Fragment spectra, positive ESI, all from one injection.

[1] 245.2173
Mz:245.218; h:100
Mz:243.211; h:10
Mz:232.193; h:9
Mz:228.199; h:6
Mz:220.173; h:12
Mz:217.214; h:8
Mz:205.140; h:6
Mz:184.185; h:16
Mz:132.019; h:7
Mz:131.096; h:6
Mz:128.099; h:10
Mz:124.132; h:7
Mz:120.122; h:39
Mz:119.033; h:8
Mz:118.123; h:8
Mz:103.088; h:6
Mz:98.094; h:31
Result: Unassigned. RT = 264 s

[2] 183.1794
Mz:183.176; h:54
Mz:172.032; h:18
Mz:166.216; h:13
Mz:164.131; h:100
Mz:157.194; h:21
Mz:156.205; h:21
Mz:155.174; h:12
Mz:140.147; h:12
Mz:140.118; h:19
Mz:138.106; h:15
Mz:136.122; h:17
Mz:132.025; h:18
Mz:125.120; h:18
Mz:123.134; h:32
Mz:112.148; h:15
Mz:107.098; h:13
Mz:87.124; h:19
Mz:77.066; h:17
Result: No annotation. RT = 264 s

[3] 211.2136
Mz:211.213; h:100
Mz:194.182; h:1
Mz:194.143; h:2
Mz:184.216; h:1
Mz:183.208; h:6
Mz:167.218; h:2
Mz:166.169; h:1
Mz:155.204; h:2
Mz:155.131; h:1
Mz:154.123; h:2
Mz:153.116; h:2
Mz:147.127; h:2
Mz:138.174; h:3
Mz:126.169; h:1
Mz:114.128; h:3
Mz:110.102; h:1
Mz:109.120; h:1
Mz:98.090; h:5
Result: Not annotated. RT = 299 s

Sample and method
Species: Citrobacter freundii
Instrument: maXis 4G
Sample: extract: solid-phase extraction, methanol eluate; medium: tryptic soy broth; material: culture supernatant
Study: AMG Bloom Attack
